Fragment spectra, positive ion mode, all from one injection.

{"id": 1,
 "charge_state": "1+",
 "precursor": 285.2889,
 "peaks": [[240.2319,100,"C15H30NO+"],[285.2896,56,"precursor"],[241.2351,22],[95.0859,9,"C7H11+"],[81.0705,6,"C6H9+"],[109.1015,5,"C8H13+"],[121.1013,4,"C9H13+"],[253.0855,4],[83.0861,4,"C6H11+"],[107.0858,4],[133.1013,3],[93.0704,3],[86.0971,3],[135.1172,3],[99.0810,2],[111.0806,2],[183.1745,2],[97.0651,2]]}
Likely N-[3-(Dimethylamino)propyl]dodecanamide, CCCCCCCCCCCC(=O)NCCCN(C)C or a close isomer (C17H36N2O, [M+H]+). Class: Fatty Acyls. Confidence 0.86. Retention time: 4.5 min.
Structure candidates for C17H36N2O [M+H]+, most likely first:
N-[3-(Dimethylamino)propyl]dodecanamide, CCCCCCCCCCCC(=O)NCCCN(C)C 0.86
something else 0.14

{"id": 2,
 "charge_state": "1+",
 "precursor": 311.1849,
 "peaks": [[209.1171,100,"C12H17O3+"],[237.1118,80,"C13H17O4+"],[155.1066,18,"C9H15O2+"],[210.1206,18],[293.2103,17],[255.1221,16,"C13H19O5+"],[238.1152,14],[127.1118,13,"C8H15O+"],[95.0859,13,"C7H11+"],[109.1015,11,"C8H13+"],[275.2000,10],[93.0703,10,"C7H9+"],[107.0858,9,"C8H11+"],[81.0704,9,"C6H9+"],[293.1740,9],[99.0808,8,"C6H11O+"],[121.1012,8,"C9H13+"],[311.1840,8,"precursor"]]}
Ion C17H27O5+, likely [M+H]+ of C17H26O5; structure open. Confidence 0.89. Retention time: 4.6 min.

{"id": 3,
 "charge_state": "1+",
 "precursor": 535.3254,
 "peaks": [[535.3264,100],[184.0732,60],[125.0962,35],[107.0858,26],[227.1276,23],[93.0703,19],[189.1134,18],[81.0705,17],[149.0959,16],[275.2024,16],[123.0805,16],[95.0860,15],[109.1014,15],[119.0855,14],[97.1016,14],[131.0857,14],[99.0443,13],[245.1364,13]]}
Small ions: 149.0959 C10H13O+, 131.0857 C10H11+, 125.0962 C8H13O+, 123.0805 C8H11O+, 119.0855 C9H11+, 109.1014 C8H13+, 107.0858 C8H11+, 99.0443 C5H7O2+, 97.1016 C7H13+, 95.0860 C7H11+, 93.0703 C7H9+, 81.0705 C6H9+. No confident formula. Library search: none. Retention time: 4.6 min.

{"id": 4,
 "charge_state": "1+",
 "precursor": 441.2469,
 "peaks": [[125.0962,100,"C8H13O+"],[441.2468,91,"precursor"],[133.1012,80,"C10H13+"],[109.1015,79,"C8H13+"],[97.1027,66],[107.0859,65,"C8H11+"],[227.1313,61],[93.0713,54],[189.1120,53,"C9H17O4+"],[81.0704,50,"C6H9+"],[151.1118,50,"C10H15O+"],[149.0616,49],[121.1014,47,"C9H13+"],[95.0860,41,"C7H11+"],[135.1168,39,"C10H15+"],[83.0862,38,"C6H11+"],[99.0445,34,"C5H7O2+"],[97.0663,32]]}
Ion formula probably C23H37O8+. Possibly formed in the source. Confidence 0.68. Retention time: 4.4 min.

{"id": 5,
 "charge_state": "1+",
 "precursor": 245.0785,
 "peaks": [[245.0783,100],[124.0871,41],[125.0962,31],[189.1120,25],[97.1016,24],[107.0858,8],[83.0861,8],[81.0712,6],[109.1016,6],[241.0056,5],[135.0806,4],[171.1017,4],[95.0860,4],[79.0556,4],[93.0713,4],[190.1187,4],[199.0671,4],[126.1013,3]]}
Composition C12H14NaO4+; not identified further. Another ion of the same compound would help confirm this. Retention time: 4.4 min.

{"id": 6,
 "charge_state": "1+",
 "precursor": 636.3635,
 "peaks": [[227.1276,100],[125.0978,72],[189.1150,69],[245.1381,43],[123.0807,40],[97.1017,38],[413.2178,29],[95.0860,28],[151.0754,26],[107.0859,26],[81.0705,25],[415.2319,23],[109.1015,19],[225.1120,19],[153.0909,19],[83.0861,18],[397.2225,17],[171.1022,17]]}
Small ions: 171.1022 C9H15O3+, 123.0807 C8H11O+, 109.1015 C8H13+, 107.0859 C8H11+, 97.1017 C7H13+, 95.0860 C7H11+, 83.0861 C6H11+, 81.0705 C6H9+. No confident formula. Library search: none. Retention time: 4.4 min.

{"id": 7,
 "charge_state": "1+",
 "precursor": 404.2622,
 "peaks": [[95.0861,100,"C7H11+"],[229.1471,78],[369.2267,68,"C20H33O6+"],[109.1016,62,"C8H13+"],[215.1277,60,"C11H19O4+"],[107.0859,45,"C8H11+"],[123.0821,42],[125.0962,42,"C8H13O+"],[270.2474,38],[81.0712,34],[97.1026,33],[121.1027,32],[141.0930,25],[173.1194,25,"C12H15N+•"],[109.0665,25],[137.0977,24],[135.0822,24],[93.0711,24]]}
Ion formula probably C20H38NO7+. Confidence 0.81. Retention time: 4.5 min.

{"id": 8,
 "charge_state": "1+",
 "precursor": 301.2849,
 "peaks": [[240.2319,100,"C15H30NO+"],[241.2352,21],[301.2845,12,"precursor"]]}
Likely lauramidopropyl dimethylamine oxide, CCCCCCCCCCCC(=O)NCCC[N+](C)(C)[O-] or a close isomer (C17H36N2O2, [M+H]+). Confidence 0.76. Retention time: 4.4 min.
Structure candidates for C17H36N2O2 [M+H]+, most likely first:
lauramidopropyl dimethylamine oxide, CCCCCCCCCCCC(=O)NCCC[N+](C)(C)[O-] 0.76
something else 0.24

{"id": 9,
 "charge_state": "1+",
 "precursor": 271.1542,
 "peaks": [[76.0399,100],[133.1012,62,"C10H13+"],[161.0959,55,"C11H13O+"],[225.1119,39,"C12H17O4+"],[95.0860,38,"C7H11+"],[81.0704,37,"C6H9+"],[189.0909,35,"C12H13O2+"],[155.1429,32,"C10H19O+"],[179.1066,29,"C11H15O2+"],[151.1116,29,"C10H15O+"],[230.1748,23],[83.0861,22,"C6H11+"],[93.0703,20,"C7H9+"],[99.0080,20,"C4H3O3+"],[91.0547,17,"C7H7+"],[119.0857,16,"C9H11+"],[207.1014,15,"C12H15O3+"],[109.0287,15,"C6H5O2+"]]}
Ion C14H23O5+, likely [M+H]+ of C14H22O5; structure open. Confidence 0.92. Retention time: 4.4 min.

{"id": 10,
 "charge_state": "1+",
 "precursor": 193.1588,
 "peaks": [[135.1168,100,"C10H15+"],[93.0703,54,"C7H9+"],[175.1481,26,"C13H19+"],[107.0859,14,"C8H11+"],[136.1201,14],[119.0857,13,"C9H11+"],[133.1013,10,"C10H13+"],[105.0702,9,"C8H9+"],[81.0704,8,"C6H9+"],[135.0441,8],[130.0099,7],[147.1168,6,"C11H15+"],[193.1586,6,"precursor"],[176.1514,5],[95.0859,5,"C7H11+"],[161.0597,4],[135.0809,4,"C9H11O+"],[94.0736,4]]}
Ion C13H21O+, likely [M+H]+ of C13H20O; structure open. Confidence 0.79. Retention time: 4.4 min.
Structure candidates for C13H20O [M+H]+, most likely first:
Ionone, CC(=O)C=CC1C(C)=CCCC1(C)C 0.10
1-(3-methyl-6-prop-1-en-2-ylcyclohex-2-en-1-yl)propan-2-one, C=C(C)C1CCC(C)=CC1CC(C)=O 0.05
pseudoionone, CC(=O)C=CC=C(C)CCC=C(C)C 0.04
something else 0.81

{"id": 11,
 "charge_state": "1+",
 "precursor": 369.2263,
 "peaks": [[95.0860,100,"C7H11+"],[109.1015,68,"C8H13+"],[369.2266,52,"precursor"],[81.0705,28,"C6H9+"],[107.0870,26],[125.0978,25],[93.0714,22],[173.1178,21,"C9H17O3+"],[119.0857,17,"C9H11+"],[121.1013,16,"C9H13+"],[155.1065,16,"C9H15O2+"],[83.0860,15,"C6H11+"],[177.0546,15,"C10H9O3+"],[79.0548,15,"C6H7+"],[189.0936,15],[159.1038,14],[97.1016,14,"C7H13+"],[111.0807,14,"C7H11O+"]]}
Ion formula probably C20H33O6+. Another ion of the same compound would help confirm this. Confidence 0.75. Retention time: 4.4 min.

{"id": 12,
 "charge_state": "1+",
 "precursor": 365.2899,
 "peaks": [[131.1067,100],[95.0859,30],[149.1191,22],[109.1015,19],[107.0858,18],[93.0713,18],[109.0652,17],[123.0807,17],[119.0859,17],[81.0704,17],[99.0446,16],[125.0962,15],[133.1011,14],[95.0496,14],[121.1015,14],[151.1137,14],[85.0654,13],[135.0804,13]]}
Candidate ion formulas, none certain: C19H41O6+ 0.74. Top candidate: [M+H]+ of C19H40O6. Assuming C19H41O6+: peaks explained: 135.0804 C9H11O+, 133.1011 C10H13+, 131.1067 C7H15O2+, 125.0962 C8H13O+, 123.0807 C8H11O+, 121.1015 C9H13+, 119.0859 C9H11+, 109.1015 C8H13+, 109.0652 C7H9O+, 107.0858 C8H11+, 99.0446 C5H7O2+, 95.0859 C7H11+, 95.0496 C6H7O+, 85.0654 C5H9O+, 81.0704 C6H9+. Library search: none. Retention time: 4.6 min.

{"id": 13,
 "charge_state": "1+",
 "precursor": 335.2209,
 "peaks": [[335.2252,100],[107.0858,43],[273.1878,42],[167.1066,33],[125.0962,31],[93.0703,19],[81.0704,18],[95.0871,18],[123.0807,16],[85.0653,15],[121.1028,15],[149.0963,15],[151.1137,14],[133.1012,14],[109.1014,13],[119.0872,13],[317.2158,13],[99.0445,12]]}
Small ions: 149.0963 C10H13O+, 133.1012 C10H13+, 125.0962 C8H13O+, 123.0807 C8H11O+, 109.1014 C8H13+, 107.0858 C8H11+, 99.0445 C5H7O2+, 93.0703 C7H9+, 85.0653 C5H9O+, 81.0704 C6H9+. No confident formula. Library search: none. Retention time: 4.4 min.

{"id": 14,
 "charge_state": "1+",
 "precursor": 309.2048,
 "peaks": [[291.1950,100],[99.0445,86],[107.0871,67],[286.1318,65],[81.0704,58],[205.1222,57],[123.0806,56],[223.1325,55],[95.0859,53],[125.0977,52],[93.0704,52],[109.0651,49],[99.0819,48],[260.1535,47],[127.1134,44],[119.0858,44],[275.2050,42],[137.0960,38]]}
Precursor loses H2O to 291.1950. Small ions: 137.0960 C9H13O+, 123.0806 C8H11O+, 119.0858 C9H11+, 109.0651 C7H9O+, 99.0445 C5H7O2+, 95.0859 C7H11+, 93.0704 C7H9+, 81.0704 C6H9+. No confident formula. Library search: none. Retention time: 4.4 min.

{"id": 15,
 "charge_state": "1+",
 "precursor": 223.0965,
 "peaks": [[149.0233,100,"C8H5O3+"],[177.0546,25,"C10H9O3+"],[150.0266,11],[178.0579,4]]}
Likely Diethyl phthalate, CCOC(=O)c1ccccc1C(=O)OCC (C12H14O4, [M+H]+). A better scan would help confirm this. Confidence 0.80. Retention time: 4.5 min.
Structure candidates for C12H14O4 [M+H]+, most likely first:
Diethyl phthalate, CCOC(=O)c1ccccc1C(=O)OCC 0.80
something else 0.20

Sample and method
Listed for the study as a whole: Homo sapiens, environmental samples
Acquired on: Orbitrap (Q-Exactive)
Preparation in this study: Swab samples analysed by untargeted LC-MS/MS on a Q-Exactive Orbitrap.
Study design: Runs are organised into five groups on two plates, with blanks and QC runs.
Material: swab
